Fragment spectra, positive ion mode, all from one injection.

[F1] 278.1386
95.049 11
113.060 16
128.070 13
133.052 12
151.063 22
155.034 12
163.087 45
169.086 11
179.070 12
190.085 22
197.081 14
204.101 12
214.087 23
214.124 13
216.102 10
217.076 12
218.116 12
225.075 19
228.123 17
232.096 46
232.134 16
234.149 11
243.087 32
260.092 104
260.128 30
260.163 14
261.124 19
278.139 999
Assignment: Ion formula probably C15H20NO4+. Eluted at 132 s.
Fragment ions: m/z 278.139 C15H20NO4+ precursor; m/z 260.128 C15H18NO3+ (loss of H2O); m/z 234.149 C14H20NO2+ (loss of CO2); m/z 232.134 C14H18NO2+ (loss of CH2O2); m/z 232.096 C13H14NO3+ (loss of C2H6O); m/z 228.123 C11H18NO4+ (loss of C4H2); m/z 216.102 C13H14NO2+ (loss of C2H6O2); m/z 214.087 C13H12NO2+ (loss of C2H8O2); m/z 204.101 C12H14NO2+ (loss of C3H6O2); m/z 197.081 C10H13O4+ (loss of C5H7N); m/z 190.085 C11H12NO2+ (loss of C4H8O2); m/z 179.070 C10H11O3+ (loss of C5H9NO); m/z 169.086 C9H13O3+; m/z 155.034 C7H7O4+; m/z 151.063 C8H9NO2+•; m/z 133.052 C8H7NO+•; m/z 128.070 C6H10NO2+; m/z 113.060 C6H9O2+; m/z 95.049 C6H7O+

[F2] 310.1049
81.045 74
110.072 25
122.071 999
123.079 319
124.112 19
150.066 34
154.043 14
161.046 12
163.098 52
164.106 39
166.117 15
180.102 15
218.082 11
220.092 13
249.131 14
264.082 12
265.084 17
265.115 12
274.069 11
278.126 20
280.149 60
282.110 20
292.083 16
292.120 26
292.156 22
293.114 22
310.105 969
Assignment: Tentative formulas, best first: C14H12N7O2+ (score 0.56, explains 64%). Under C14H12N7O2+: fragment formulas: 122.071 C6H8N3+, 81.045 C4H5N2+. Eluted at 134 s.

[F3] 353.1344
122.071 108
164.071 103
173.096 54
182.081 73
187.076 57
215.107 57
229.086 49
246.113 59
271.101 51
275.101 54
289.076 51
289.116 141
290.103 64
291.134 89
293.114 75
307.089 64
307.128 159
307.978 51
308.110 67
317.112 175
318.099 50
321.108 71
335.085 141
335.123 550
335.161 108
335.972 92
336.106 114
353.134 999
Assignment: Ion formula probably C16H21N2O7+. Eluted at 135 s.
Fragment ions: m/z 353.134 C16H21N2O7+ precursor; m/z 335.123 C16H19N2O6+ (loss of H2O); m/z 321.108 C15H17N2O6+ (loss of CH4O); m/z 293.114 C14H17N2O5+ (loss of C2H4O2); m/z 291.134 C15H19N2O4+ (loss of CH2O3); m/z 290.103 C15H16NO5+ (loss of CH5NO2); m/z 289.116 C12H19NO7+•; m/z 246.113 C14H16NO3+; m/z 229.086 C14H13O3+; m/z 215.107 C14H15O2+; m/z 187.076 C12H11O2+; m/z 182.081 C9H12NO3+; m/z 173.096 C12H13O+; m/z 164.071 C9H10NO2+

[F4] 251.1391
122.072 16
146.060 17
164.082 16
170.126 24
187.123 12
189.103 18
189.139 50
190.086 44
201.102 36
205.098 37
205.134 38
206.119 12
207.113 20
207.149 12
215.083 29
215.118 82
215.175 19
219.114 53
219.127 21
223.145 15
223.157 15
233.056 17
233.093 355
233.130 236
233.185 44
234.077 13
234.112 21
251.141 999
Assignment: Neutral losses: H2O to 233.130, CH4O to 219.114, 2 H2O to 215.118, CH2O2 to 205.134. Eluted at 136 s.

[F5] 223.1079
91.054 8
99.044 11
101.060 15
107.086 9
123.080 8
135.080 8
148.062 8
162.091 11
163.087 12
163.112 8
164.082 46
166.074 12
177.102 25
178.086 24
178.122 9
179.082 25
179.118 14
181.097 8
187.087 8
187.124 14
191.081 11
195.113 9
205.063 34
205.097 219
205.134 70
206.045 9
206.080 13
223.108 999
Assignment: Ion C11H15N2O3+, likely [M+H]+ of C11H14N2O3; structure open. Eluted at 138 s.
Fragment ions: m/z 223.108 C11H15N2O3+ precursor; m/z 205.097 C11H13N2O2+ (loss of H2O); m/z 191.081 C10H11N2O2+ (loss of CH4O); m/z 179.118 C10H15N2O+ (loss of CO2); m/z 179.082 C9H11N2O2+ (loss of C2H4O); m/z 178.086 C10H12NO2+ (loss of CH3NO); m/z 177.102 C10H13N2O+ (loss of CH2O2); m/z 163.087 C9H11N2O+ (loss of C2H4O2); m/z 162.091 C10H12NO+ (loss of CH3NO2); m/z 107.086 C8H11+; m/z 101.060 C5H9O2+; m/z 99.044 C5H7O2+

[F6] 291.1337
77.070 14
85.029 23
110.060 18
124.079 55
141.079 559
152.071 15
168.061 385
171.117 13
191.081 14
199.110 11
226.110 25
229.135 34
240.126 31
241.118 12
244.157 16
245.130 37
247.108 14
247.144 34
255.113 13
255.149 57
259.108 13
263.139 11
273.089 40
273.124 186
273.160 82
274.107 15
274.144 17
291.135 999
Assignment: Composition C15H19N2O4+; not identified further. This scan alone may not settle the call. Eluted at 149 s.
Fragment ions: m/z 291.135 C15H19N2O4+ precursor; m/z 273.124 C15H17N2O3+ (loss of H2O); m/z 247.144 C14H19N2O2+ (loss of CO2); m/z 85.029 C4H5O2+

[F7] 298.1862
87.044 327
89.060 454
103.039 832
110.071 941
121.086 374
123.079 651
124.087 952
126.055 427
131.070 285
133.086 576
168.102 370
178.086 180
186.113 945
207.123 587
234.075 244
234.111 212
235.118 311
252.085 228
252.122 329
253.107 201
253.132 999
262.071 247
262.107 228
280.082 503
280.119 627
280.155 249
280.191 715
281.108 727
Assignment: Composition C12H28NO7+; not identified further. This scan alone may not settle the call. Eluted at 151 s.

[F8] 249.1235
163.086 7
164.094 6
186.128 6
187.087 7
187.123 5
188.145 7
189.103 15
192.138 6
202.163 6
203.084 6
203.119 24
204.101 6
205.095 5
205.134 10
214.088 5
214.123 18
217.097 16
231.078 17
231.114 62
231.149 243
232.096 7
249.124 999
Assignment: Composition C13H17N2O3+; not identified further. Eluted at 155 s.

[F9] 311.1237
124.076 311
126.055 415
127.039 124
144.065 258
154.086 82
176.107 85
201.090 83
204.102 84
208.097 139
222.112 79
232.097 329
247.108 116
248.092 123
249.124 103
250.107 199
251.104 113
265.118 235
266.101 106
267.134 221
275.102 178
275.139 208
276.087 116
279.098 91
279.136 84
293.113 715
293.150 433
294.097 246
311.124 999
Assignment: Ion C14H19N2O6+, likely [M+H]+ of C14H18N2O6; structure open. Class: Carboxylic acids and derivatives. Eluted at 155 s.
Fragment ions: m/z 311.124 C14H19N2O6+ precursor; m/z 294.097 C14H16NO6+ (loss of NH3); m/z 293.113 C14H17N2O5+ (loss of H2O); m/z 279.098 C13H15N2O5+ (loss of CH4O); m/z 276.087 C14H14NO5+ (loss of H2O + NH3); m/z 275.102 C14H15N2O4+ (loss of 2 H2O); m/z 267.134 C13H19N2O4+ (loss of CO2); m/z 265.118 C13H17N2O4+ (loss of CH2O2); m/z 250.107 C13H16NO4+ (loss of CH3NO2); m/z 249.124 C13H17N2O3+ (loss of CH2O3); m/z 248.092 C13H14NO4+ (loss of CH5NO2); m/z 247.108 C13H15N2O3+ (loss of CH2O2 + H2O); m/z 232.097 C13H14NO3+ (loss of CH5NO3); m/z 222.112 C12H16NO3+ (loss of C2H3NO3); m/z 208.097 C11H14NO3+; m/z 204.102 C12H14NO2+; m/z 176.107 C11H14NO+; m/z 154.086 C8H12NO2+; m/z 144.065 C6H10NO3+; m/z 127.039 C6H7O3+; m/z 126.055 C6H8NO2+; m/z 124.076 C7H10NO+

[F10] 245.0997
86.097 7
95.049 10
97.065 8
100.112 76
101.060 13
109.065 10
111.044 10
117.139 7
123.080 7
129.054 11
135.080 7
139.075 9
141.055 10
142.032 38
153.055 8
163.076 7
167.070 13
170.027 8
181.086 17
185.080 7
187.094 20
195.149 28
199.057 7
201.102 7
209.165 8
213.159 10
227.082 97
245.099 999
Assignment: Composition C9H18NaO6+; not identified further. This ion alone may not settle the call. Eluted at 156 s.

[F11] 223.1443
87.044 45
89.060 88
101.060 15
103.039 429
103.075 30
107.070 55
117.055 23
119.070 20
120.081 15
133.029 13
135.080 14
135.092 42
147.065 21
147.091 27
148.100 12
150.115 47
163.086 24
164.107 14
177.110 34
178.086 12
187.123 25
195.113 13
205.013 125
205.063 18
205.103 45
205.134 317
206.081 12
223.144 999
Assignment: Ion formula probably C12H19N2O2+. Eluted at 157 s.

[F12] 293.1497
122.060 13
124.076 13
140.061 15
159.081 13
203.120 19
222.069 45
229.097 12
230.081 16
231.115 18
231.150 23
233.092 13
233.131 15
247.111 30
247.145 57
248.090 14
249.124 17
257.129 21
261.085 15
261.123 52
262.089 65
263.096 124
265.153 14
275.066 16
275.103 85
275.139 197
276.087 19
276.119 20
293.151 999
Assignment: Composition C15H21N2O4+; not identified further. This scan alone may not settle the call. Eluted at 159 s.

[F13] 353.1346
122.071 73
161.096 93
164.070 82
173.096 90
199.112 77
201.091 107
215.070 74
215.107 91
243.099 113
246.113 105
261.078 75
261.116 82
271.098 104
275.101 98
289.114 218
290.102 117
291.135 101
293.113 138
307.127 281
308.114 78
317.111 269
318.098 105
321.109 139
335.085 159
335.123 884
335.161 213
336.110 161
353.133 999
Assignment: Ion formula probably C16H21N2O7+. Eluted at 159 s.

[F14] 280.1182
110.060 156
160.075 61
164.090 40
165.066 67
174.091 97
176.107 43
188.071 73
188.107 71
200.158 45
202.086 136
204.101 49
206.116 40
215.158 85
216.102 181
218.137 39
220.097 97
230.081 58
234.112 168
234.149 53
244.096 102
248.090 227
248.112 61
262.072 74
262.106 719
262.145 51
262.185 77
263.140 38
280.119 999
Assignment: Composition C14H18NO5+; not identified further. Eluted at 160 s.

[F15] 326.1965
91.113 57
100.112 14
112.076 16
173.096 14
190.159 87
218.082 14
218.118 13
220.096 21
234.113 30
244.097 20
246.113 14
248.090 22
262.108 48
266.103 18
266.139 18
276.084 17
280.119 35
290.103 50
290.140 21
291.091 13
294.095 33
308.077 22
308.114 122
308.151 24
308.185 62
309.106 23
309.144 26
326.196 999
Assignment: Reads as calcium adduct ion (CaC11H32N3O5+). Eluted at 161 s.

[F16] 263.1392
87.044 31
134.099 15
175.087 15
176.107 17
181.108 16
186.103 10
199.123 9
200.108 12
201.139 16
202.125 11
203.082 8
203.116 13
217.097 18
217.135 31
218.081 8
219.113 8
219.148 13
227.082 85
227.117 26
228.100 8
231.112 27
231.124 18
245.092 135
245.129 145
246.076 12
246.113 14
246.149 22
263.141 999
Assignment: Neutral losses: H2O to 245.129, CH4O to 231.112, 2 H2O to 227.117, CH2O2 to 217.135. Small ions: 87.044 C4H7O2+. Eluted at 163 s.

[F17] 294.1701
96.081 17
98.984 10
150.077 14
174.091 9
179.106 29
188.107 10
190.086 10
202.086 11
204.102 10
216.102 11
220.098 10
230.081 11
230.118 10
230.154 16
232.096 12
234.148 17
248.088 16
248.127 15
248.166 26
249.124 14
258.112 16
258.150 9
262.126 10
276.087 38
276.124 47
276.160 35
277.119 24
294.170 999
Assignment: Composition C16H24NO4+; not identified further. This scan alone may not settle the call. Eluted at 164 s.
Fragment ions: m/z 294.170 C16H24NO4+ precursor; m/z 276.160 C16H22NO3+ (loss of H2O); m/z 248.166 C15H22NO2+ (loss of CH2O2); m/z 234.148 C14H20NO2+ (loss of C2H4O2); m/z 232.096 C13H14NO3+ (loss of C3H10O); m/z 230.154 C15H20NO+ (loss of CH2O2 + H2O); m/z 230.118 C14H16NO2+ (loss of C2H8O2); m/z 216.102 C13H14NO2+ (loss of C3H10O2); m/z 204.102 C12H14NO2+ (loss of C4H10O2); m/z 190.086 C11H12NO2+; m/z 188.107 C12H14NO+; m/z 179.106 C11H15O2+; m/z 174.091 C11H12NO+; m/z 96.081 C6H10N+

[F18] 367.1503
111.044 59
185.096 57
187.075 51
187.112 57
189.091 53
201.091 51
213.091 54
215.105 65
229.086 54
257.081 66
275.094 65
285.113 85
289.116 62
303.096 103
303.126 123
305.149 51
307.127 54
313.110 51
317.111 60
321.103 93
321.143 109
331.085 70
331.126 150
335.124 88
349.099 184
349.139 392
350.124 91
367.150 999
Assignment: Ion formula probably C17H23N2O7+. This ion alone may not settle the call. Eluted at 165 s.
Fragment ions: m/z 367.150 C17H23N2O7+ precursor; m/z 350.124 C17H20NO7+ (loss of NH3); m/z 349.139 C17H21N2O6+ (loss of H2O); m/z 335.124 C16H19N2O6+ (loss of CH4O); m/z 305.149 C16H21N2O4+ (loss of CH2O3); m/z 289.116 C12H19NO7+•; m/z 257.081 C15H13O4+; m/z 229.086 C14H13O3+; m/z 213.091 C14H13O2+; m/z 201.091 C13H13O2+; m/z 189.091 C12H13O2+; m/z 187.112 C13H15O+; m/z 187.075 C12H11O2+; m/z 185.096 C13H13O+; m/z 111.044 C6H7O2+

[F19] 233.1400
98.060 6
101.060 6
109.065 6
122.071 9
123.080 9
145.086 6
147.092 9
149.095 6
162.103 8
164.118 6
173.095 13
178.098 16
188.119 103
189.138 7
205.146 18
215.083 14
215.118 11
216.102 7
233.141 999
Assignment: Neutral losses: CO to 205.146, CH3NO to 188.119. Tentative formulas, best first: C12H17N4O+ (score 0.63, explains 65%). Under C12H17N4O+: fragments: 205.146 C11H17N4+, 188.119 C11H14N3+, 178.098 C9H12N3O+, 164.118 C9H14N3+, 162.103 C9H12N3+, 147.092 C9H11N2+, 122.071 C6H8N3+, 109.065 C7H9O+, 98.060 C5H8NO+. Eluted at 166 s.

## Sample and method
Source given for the study: environmental samples
Acquired on: Q Exactive
Sample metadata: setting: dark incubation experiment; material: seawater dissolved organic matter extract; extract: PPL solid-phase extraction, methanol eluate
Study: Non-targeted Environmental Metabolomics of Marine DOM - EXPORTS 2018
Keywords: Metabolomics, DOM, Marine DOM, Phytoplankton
